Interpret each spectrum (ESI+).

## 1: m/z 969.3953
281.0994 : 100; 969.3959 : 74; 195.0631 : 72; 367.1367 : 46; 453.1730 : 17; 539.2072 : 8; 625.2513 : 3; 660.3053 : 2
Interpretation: Fragments: 453.1730 C20H30NaO10+, 367.1367 C16H24NaO8+, 281.0994 C12H18NaO6+, 195.0631 C8H12NaO4+. Ion C44H66NaO22+, likely [M+Na]+ of C44H66O22; structure open. It comes off at 12.4 min.
Chance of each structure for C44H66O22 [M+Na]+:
- CC1CC(=O)OC(C)CC(=O)OC(C)CC(=O)OC(C)CC(=O)OC(C)CC(=O)OC(C)CC(=O)OC(C)CC(=O)OC(C)CC(=O)OC(C)CC(=O)OC(C)CC(=O)OC(C)CC(=O)O1 (in silico): 0.20
- other: 0.80

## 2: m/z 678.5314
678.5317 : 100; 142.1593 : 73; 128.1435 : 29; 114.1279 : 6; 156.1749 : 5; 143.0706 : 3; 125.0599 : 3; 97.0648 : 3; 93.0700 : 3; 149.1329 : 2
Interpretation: Ion formula probably C40H72NO7+. Another ion of the same compound would help confirm this. It comes off at 12.5 min.

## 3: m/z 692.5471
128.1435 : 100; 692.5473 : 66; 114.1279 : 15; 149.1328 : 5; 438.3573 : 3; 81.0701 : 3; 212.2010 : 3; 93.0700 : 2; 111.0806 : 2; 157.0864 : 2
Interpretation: Formula candidates: C41H74NO7+ (score 0.86, explains 100%). If right, neutral C41H73NO7, [M+H]+. If C41H74NO7+: assigned ions: 128.1435 C8H18N+, 114.1279 C7H16N+. It comes off at 12.5 min.

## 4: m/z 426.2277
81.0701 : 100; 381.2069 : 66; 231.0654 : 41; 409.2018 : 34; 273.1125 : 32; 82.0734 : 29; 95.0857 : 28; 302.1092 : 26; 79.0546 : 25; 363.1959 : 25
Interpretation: Peaks explained: 409.2018 C25H29O5+, 381.2069 C24H29O4+, 273.1125 C16H17O4+, 231.0654 C13H11O4+, 95.0857 C7H11+, 81.0701 C6H9+. Ion formula probably C25H32NO5+. It comes off at 12.6 min.

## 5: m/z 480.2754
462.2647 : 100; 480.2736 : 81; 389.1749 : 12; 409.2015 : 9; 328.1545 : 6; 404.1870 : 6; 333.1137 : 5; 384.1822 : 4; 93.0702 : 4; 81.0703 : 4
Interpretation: Main product ions: 462.2647 C29H36NO4+, 409.2015 C25H29O5+, 384.1822 C22H26NO5+, 328.1545 C19H22NO4+. Ion formula probably C29H38NO5+. It comes off at 12.6 min.

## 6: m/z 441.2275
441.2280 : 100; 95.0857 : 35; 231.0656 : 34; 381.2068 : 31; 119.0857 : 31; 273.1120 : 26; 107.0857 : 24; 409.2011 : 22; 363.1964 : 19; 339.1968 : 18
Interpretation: Formula candidates: C26H33O6+ (score 0.77, explains 95%). If C26H33O6+: main product ions: 381.2068 C24H29O4+, 231.0656 C13H11O4+, 119.0857 C9H11+, 95.0857 C7H11+. Neutral losses: CH4O to 409.2011, C2H4O2 to 381.2068. It comes off at 12.7 min.

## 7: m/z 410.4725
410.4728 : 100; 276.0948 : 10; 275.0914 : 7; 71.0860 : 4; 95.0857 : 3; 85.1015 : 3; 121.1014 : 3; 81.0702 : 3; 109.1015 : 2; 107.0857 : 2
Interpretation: Low-mass fragments fit 121.1014 C9H13+, 109.1015 C8H13+, 107.0857 C8H11+, 95.0857 C7H11+, 85.1015 C6H13+, 81.0702 C6H9+, 71.0860 C5H11+. It comes off at 12.8 min.

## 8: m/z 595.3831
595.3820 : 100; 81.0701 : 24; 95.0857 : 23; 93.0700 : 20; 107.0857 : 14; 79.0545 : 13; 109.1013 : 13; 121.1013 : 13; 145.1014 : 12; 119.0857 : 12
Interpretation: Tentatively CCCCCCCCCc1ccc(OCCOCCOCCOCCOCCOCCOCCOCCO)cc1 or a related isomer (C31H56O9, [M+Na]+). Another ion of the same compound would help confirm this. It comes off at 12.9 min.

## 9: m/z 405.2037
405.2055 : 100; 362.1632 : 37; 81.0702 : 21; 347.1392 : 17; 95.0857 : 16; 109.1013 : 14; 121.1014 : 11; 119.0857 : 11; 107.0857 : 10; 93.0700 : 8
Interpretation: Composition C24H30NaO4+; not identified further. Another ion of the same compound would help confirm this. It comes off at 13.1 min.

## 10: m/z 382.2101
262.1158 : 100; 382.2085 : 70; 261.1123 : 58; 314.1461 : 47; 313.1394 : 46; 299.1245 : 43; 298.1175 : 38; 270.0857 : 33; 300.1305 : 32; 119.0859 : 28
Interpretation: Low-mass fragments fit 119.0859 C9H11+. It comes off at 13.1 min.

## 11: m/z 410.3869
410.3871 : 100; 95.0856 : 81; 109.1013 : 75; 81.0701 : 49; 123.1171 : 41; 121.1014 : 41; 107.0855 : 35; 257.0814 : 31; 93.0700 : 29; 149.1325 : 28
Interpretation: Ion C30H49+, likely [M+H-H2O]+ of C30H50O; structure open. The selected precursor is its M+1 isotope peak. It comes off at 13.3 min.

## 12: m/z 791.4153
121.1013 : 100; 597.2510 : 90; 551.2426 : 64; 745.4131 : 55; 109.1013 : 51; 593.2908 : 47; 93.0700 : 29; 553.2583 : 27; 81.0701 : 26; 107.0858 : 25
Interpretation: Neutral losses: CH2O2 to 745.4131. Low-mass fragments fit 121.1013 C9H13+, 109.1013 C8H13+, 107.0858 C8H11+, 93.0700 C7H9+, 81.0701 C6H9+. It comes off at 13.4 min.

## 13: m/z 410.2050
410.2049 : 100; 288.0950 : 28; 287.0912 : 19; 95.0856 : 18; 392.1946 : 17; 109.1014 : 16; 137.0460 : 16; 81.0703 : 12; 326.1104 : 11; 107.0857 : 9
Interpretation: Composition C25H29O5+; not identified further. The selected precursor is its M+1 isotope peak. It comes off at 13.4 min.

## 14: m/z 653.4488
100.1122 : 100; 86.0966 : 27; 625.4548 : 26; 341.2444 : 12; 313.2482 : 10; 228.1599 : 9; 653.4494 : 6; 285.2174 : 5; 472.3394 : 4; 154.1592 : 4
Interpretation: Fragment formulas: 625.4548 C33H61N4O7+, 341.2444 C18H33N2O4+, 100.1122 C6H14N+, 86.0966 C5H12N+. Tentatively Sporidesmolide II, CCC(C)C1N=C(O)C(C(C)C)OC(=O)C(CC(C)C)N(C)C(=O)C(C(C)C)N=C(O)C(C(C)C)OC(=O)C(CC(C)C)N=C1O or a related isomer (C34H60N4O8, [M+H]+). Likely class: Peptidomimetics. It comes off at 13.4 min.
Chance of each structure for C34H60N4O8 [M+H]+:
- Sporidesmolide II, CCC(C)C1N=C(O)C(C(C)C)OC(=O)C(CC(C)C)N(C)C(=O)C(C(C)C)N=C(O)C(C(C)C)OC(=O)C(CC(C)C)N=C1O: 0.62
- CC(C)CC1NC(=O)C(C(C)C)NC(=O)C(C(C)C)OC(=O)C(CC(C)C)N(C)C(=O)C(C(C)C)NC(=O)C(CC(C)C)OC1=O: 0.08
- other: 0.30

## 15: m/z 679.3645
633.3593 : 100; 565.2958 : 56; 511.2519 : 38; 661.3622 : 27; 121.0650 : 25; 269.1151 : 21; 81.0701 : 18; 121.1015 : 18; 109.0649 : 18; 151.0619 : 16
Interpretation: Neutral losses: CH2O2 to 633.3593. Low-mass fragments fit 121.1015 C9H13+, 121.0650 C8H9O+, 109.0649 C7H9O+, 81.0701 C6H9+. It comes off at 14.0 min.

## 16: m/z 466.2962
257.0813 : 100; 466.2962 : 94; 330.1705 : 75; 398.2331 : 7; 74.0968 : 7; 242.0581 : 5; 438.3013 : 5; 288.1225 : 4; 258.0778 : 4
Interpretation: Formula candidates: C29H40NO4+ (score 0.82, explains 90%). If C29H40NO4+: main product ions: 330.1705 C19H24NO4+, 257.0813 C15H13O4+. It comes off at 14.4 min.

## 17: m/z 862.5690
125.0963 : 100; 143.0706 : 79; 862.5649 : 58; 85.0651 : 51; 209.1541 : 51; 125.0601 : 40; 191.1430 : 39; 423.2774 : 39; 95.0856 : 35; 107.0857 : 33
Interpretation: Low-mass fragments fit 143.0706 C7H11O3+, 125.0963 C8H13O+, 125.0601 C7H9O2+, 107.0857 C8H11+, 95.0856 C7H11+, 85.0651 C5H9O+. It comes off at 14.8 min.

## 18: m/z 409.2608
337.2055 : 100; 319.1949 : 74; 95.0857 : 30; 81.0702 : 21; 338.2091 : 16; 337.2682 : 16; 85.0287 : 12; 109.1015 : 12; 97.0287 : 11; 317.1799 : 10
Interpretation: Formula candidates: C24H33N4O2+ (score 0.15, explains 80%). Low-mass fragments fit 109.1015 C8H13+, 97.0287 C5H5O2+, 95.0857 C7H11+, 85.0287 C4H5O2+, 81.0702 C6H9+. It comes off at 15.5 min.

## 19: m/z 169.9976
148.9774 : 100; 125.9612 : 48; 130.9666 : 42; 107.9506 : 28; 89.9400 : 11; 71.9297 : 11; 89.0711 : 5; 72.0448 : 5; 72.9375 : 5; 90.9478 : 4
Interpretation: Likely inorganic or metal-containing ion. It comes off at 15.9 min.

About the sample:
Instrument: Q Exactive
Run type: blank
Method: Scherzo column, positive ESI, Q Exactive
Project: Tomato Endophyte Positive Mode
Keywords: Tomato, Endophyte
Repository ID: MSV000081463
